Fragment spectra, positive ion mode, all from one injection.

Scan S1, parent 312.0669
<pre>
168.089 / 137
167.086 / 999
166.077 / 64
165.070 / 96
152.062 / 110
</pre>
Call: Tentatively Adrafinil, O=C(CS(=O)C(c1ccccc1)c1ccccc1)NO (C15H15NO3S, [M+Na]+). Likely class: Benzene and substituted derivatives. (p = 0.62). tR 277 s.
Peak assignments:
  152.062 = C12H8+•
  167.086 = C13H11+ (loss of C2H4NNaO3S)
Structure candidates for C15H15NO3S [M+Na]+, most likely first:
  Adrafinil, O=C(CS(=O)C(c1ccccc1)c1ccccc1)NO 62%
  none of these 38%

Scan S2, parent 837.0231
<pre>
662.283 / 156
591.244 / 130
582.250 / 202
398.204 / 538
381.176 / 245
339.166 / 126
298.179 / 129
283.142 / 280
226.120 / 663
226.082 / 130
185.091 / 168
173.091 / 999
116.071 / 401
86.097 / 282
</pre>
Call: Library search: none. Formula: undetermined. By mass alone: 116.071 C5H10NO2+, 86.097 C5H12N+. Often a marker: 86.097 (leucine or isoleucine immonium); isomers are possible. tR 222 s.

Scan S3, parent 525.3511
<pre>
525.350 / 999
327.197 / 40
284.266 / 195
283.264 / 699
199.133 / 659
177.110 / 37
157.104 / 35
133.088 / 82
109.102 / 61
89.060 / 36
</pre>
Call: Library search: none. Formula: undetermined. By mass alone: 109.102 C8H13+, 89.060 C4H9O2+. tR 457 s.

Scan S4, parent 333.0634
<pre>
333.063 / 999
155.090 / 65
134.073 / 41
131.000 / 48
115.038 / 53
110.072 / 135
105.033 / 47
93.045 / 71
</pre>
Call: [M+Na]+ of C12H14N4O4S, probably Sulfadimethoxine, COc1cc(NS(=O)(=O)c2ccc(N)cc2)nc(OC)n1. Likely class: Benzene and substituted derivatives. This ion alone may not settle the call. (p = 0.74). tR 245 s.
Peak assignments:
  93.045 = C5H5N2+
  105.033 = C7H5O+
  110.072 = C5H8N3+
  134.073 = C9H10O+•
  333.063 = C12H14N4NaO4S+ (precursor)

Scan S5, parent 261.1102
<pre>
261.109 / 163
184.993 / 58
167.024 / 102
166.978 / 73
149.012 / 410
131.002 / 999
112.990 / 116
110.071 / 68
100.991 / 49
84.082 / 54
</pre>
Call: Likely calcium adduct ion: CaC7H22N2O4Na+. (p = 0.60). tR 287 s.

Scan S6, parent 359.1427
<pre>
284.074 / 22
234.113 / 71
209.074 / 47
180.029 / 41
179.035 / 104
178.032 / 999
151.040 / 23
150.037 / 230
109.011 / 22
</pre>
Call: Tentatively CNCCN1C(=O)C(O)C(c2ccc(OC)cc2)Sc2ccccc21 or a related isomer (C19H22N2O3S, [M+H]+). Likely class: Benzothiazepines. (p = 0.51). tR 240 s.
Peak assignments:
  150.037 = C8H8NS+
  178.032 = C9H8NOS+ (loss of C10H15NO2)
  209.074 = C10H13N2OS+ (loss of C9H10O2)
  234.113 = C13H16NO3+ (loss of C6H7NS)
Structure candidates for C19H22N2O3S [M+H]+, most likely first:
  CNCCN1C(=O)C(O)C(c2ccc(OC)cc2)Sc2ccccc21 31%
  Deacetyl-O-demethyldiltiazem, CN(C)CCN1C(=O)C(O)C(c2ccc(O)cc2)Sc2ccccc21 24%
  none of these 45%

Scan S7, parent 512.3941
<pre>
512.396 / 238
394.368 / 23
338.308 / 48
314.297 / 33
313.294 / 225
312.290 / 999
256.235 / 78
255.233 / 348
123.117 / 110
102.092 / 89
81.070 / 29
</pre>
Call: Ion C29H54NO6+, likely [M+H]+ of C29H53NO6; structure open. (p = 0.75). tR 402 s.
Peak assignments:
  102.092 = C5H12NO+
  123.117 = C9H15+
  255.233 = C16H31O2+
  312.290 = C19H38NO2+
  338.308 = C21H40NO2+ (loss of C8H14O4)
  512.396 = C29H54NO6+ (precursor)
Structure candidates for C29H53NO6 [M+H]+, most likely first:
  CCCCCCCCCCCCCC(=O)OCCN1C(C)(C)CC(OC(=O)CCC(=O)O)CC1(C)C (in silico) 17%
  none of these 83%

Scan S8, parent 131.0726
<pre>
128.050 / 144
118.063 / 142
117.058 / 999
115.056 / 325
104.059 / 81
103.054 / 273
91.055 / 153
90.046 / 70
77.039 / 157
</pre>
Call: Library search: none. Formula: undetermined. By mass alone: 115.056 C9H7+, 103.054 C8H7+, 91.055 C7H7+, 77.039 C6H5+. Often a marker: 91.055 (benzyl or tropylium); isomers are possible. tR 225 s.

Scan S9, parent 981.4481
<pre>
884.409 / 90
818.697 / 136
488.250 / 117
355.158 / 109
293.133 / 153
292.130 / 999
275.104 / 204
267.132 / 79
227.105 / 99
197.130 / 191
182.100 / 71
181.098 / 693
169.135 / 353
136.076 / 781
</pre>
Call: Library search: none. Formula: undetermined. By mass alone: 169.135 C9H17N2O+. tR 249 s.

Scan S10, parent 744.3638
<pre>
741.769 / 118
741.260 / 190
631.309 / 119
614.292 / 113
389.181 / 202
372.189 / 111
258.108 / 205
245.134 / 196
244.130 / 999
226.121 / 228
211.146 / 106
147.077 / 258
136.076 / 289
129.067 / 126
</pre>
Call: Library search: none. Formula: undetermined. tR 208 s.

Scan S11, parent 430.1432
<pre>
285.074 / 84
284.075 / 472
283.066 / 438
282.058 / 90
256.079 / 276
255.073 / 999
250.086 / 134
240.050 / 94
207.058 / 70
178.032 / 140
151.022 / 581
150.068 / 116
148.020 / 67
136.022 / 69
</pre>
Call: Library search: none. Ranked ion formulas (unconfirmed): C21H24N3O5S+, score 0.41. tR 327 s.

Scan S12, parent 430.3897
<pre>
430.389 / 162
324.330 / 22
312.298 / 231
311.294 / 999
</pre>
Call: Tentatively bis(2-hydroxyethyl)-methyl-(2-octadecanoyloxyethyl)azanium, CCCCCCCCCCCCCCCCCC(=O)OCC[N+](C)(CCO)CCO or a related isomer (C25H52NO4, [M]+). (p = 0.62). tR 435 s.
Peak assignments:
  311.294 = C20H39O2+ (loss of C5H13NO2)
  430.389 = C25H52NO4+ (precursor)
Structure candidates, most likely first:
  bis(2-hydroxyethyl)-methyl-(2-octadecanoyloxyethyl)azanium, CCCCCCCCCCCCCCCCCC(=O)OCC[N+](C)(CCO)CCO as [M]+ 62%
  2-(2-prop-2-enoxyethoxy)ethyl octadecanoate, C=CCOCCOCCOC(=O)CCCCCCCCCCCCCCCCC as [M+NH4]+ 4%
  2-[2-[2-(methylamino)ethoxy]ethoxy]ethyl octadecanoate, CCCCCCCCCCCCCCCCCC(=O)OCCOCCOCCNC as [M+H]+ 3%
  none of these 31%

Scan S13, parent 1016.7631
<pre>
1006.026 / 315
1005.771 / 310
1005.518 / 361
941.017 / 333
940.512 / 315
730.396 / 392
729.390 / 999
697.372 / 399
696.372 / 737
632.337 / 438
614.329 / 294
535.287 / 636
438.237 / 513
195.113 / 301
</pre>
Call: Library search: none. Formula: undetermined. tR 274 s.

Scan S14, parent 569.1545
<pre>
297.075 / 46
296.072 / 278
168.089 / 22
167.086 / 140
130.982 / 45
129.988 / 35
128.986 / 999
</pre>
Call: Tentatively Modafinil, NC(=O)C[S+]([O-])C(c1ccccc1)c1ccccc1 (C15H15NO2S, [2M+Na]+). Likely class: Benzene and substituted derivatives. This ion alone may not settle the call. (p = 0.66). tR 251 s.

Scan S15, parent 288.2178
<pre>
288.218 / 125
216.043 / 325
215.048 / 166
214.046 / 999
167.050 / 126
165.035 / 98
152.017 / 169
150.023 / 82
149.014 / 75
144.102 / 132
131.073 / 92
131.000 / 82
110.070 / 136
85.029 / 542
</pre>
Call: Best ion formula, uncertain: C15H30NO4+. Some main peaks are unassigned, so the spectrum may be mixed. tR 259 s.

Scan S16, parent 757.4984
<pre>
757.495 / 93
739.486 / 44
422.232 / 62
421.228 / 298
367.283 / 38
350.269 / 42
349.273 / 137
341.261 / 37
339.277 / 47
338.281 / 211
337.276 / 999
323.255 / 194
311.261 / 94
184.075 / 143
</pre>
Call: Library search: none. Ranked ion formulas (unconfirmed): C38H69N4O11+, score 0.11. tR 534 s.

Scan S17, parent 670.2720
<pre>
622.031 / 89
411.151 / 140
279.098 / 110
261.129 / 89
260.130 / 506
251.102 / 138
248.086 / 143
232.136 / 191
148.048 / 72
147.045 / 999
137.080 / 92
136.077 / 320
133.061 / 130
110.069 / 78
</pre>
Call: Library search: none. Formula: undetermined. By mass alone: 136.077 C8H10NO+. Often a marker: 136.077 (tyrosine immonium); isomers are possible. tR 244 s.

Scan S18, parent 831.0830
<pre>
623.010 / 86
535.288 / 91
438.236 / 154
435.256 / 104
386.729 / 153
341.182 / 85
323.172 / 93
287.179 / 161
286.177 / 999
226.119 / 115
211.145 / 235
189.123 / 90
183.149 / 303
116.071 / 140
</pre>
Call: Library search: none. Formula: undetermined. By mass alone: 116.071 C5H10NO2+. tR 240 s.

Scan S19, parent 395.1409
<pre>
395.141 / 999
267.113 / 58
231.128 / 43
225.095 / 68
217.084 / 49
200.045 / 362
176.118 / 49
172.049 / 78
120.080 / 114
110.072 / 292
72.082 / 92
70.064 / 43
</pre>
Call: Tentatively Desacetyldiltiazem, COc1ccc(C2Sc3ccccc3N(CCN(C)C)C(=O)C2O)cc1 (C20H24N2O3S, [M+Na]+). (p = 0.66). tR 242 s.
Peak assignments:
  72.082 = C4H10N+
  120.080 = C8H10N+
  172.049 = C9H9NaO2+•
  200.045 = C10H9NaO3+•
  217.084 = C11H14NaO3+ (loss of C9H10N2S)
  225.095 = C12H17O2S+ (loss of C8H7N2NaO)
  231.128 = C14H17NO2+•
  395.141 = C20H24N2NaO3S+ (precursor)
Structure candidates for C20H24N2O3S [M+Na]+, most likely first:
  Desacetyldiltiazem, COc1ccc(C2Sc3ccccc3N(CCN(C)C)C(=O)C2O)cc1 66%
  none of these 34%

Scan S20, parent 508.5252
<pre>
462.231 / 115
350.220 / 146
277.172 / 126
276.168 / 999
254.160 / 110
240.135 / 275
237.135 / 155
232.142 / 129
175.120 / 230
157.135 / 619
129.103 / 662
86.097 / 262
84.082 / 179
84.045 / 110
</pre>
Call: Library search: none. Formula: undetermined. By mass alone: 157.135 C8H17N2O+, 86.097 C5H12N+, 84.082 C5H10N+, 84.045 C4H6NO+. Often a marker: 86.097 (leucine or isoleucine immonium), 84.082 (lysine or pipecolate immonium); isomers are possible. tR 206 s.

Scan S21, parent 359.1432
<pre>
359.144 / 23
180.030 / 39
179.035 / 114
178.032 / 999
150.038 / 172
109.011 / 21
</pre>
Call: Tentatively CNCCN1C(=O)C(O)C(c2ccc(OC)cc2)Sc2ccccc21 or a related isomer (C19H22N2O3S, [M+H]+). Likely class: Benzothiazepines. (p = 0.51). tR 213 s.
Peak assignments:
  150.038 = C8H8NS+
  178.032 = C9H8NOS+ (loss of C10H15NO2)
  359.144 = C19H23N2O3S+ (precursor)
Structure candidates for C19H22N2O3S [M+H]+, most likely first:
  CNCCN1C(=O)C(O)C(c2ccc(OC)cc2)Sc2ccccc21 31%
  Deacetyl-O-demethyldiltiazem, CN(C)CCN1C(=O)C(O)C(c2ccc(O)cc2)Sc2ccccc21 24%
  none of these 45%

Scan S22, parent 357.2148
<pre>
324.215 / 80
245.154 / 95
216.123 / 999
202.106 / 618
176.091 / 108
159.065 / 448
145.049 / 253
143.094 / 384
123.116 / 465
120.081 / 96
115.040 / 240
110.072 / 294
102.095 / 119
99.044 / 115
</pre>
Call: Likely magnesium adduct ion: MgC17H34N2O2Cl+. (p = 0.51). tR 219 s.

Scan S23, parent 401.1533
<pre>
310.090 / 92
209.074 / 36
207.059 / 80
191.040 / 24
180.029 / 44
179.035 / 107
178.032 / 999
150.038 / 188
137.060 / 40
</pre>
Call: [M+H]+ of C21H24N2O4S, probably N-Desmethyl Diltiazem, CNCCN1C(=O)C(OC(C)=O)C(c2ccc(OC)cc2)Sc2ccccc21. Likely class: Benzothiazepines. (p = 0.75). tR 262 s.
Peak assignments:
  137.060 = C8H9O2+
  150.038 = C8H8NS+
  178.032 = C9H8NOS+
  180.029 = C8H6NO4+
  207.059 = C10H11N2OS+ (loss of C11H14O3)
  310.090 = C18H16NO2S+ (loss of C3H9NO2)
Structure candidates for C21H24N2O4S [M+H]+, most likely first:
  N-Desmethyl Diltiazem, CNCCN1C(=O)C(OC(C)=O)C(c2ccc(OC)cc2)Sc2ccccc21 75%
  none of these 25%

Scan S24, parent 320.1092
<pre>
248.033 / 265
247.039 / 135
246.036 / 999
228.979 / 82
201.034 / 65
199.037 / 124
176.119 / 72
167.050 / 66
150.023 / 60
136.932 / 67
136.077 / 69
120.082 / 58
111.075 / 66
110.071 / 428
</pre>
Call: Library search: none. Ranked ion formulas (unconfirmed): C11H18N3O8+, score 0.12. By mass alone: 136.077 C8H10NO+, 120.082 C8H10N+. tR 208 s.

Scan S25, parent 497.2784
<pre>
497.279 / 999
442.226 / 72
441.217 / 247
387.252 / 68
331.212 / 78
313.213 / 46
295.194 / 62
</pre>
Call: Ion C28H43NaO4P+, likely [M+Na]+ of C28H43O4P; structure open. Likely class: Organic phosphoric acids and derivatives. This ion alone may not settle the call. (p = 0.84). tR 476 s.
Peak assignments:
  441.217 = C24H35NaO4P+ (loss of C4H8)
  442.226 = C24H36NaO4P+•
  497.279 = C28H43NaO4P+ (precursor)

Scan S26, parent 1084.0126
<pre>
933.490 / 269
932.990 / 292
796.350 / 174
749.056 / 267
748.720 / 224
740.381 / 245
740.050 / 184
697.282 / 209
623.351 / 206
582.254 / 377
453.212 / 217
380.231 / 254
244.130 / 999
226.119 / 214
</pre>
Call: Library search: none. Formula: undetermined. tR 211 s.

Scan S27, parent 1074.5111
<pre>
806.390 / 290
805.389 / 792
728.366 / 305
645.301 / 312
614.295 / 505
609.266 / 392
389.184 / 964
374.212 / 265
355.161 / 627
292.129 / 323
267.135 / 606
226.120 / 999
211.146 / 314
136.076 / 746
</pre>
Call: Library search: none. Formula: undetermined. tR 254 s.

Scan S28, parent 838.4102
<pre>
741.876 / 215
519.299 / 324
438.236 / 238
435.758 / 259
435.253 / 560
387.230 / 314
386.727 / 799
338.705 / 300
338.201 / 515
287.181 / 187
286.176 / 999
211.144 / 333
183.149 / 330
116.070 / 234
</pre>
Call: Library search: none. Formula: undetermined. By mass alone: 116.070 C5H10NO2+. tR 241 s.

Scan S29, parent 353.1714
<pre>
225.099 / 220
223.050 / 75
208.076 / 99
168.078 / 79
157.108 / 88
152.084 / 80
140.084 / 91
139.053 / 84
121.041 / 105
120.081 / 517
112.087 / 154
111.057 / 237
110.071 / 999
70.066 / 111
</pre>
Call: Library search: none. Formula: undetermined. By mass alone: 120.081 C8H10N+, 111.057 C5H7N2O+, 70.066 C4H8N+. Often a marker: 120.081 (phenylalanine immonium); isomers are possible. tR 207 s.

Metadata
Source: Homo sapiens
Instrument: maXis
Sample: extract: methanol; time: time point 5; material: saliva
Project: SEED - Saliva Metabolomics
Tags: SEED, Saliva
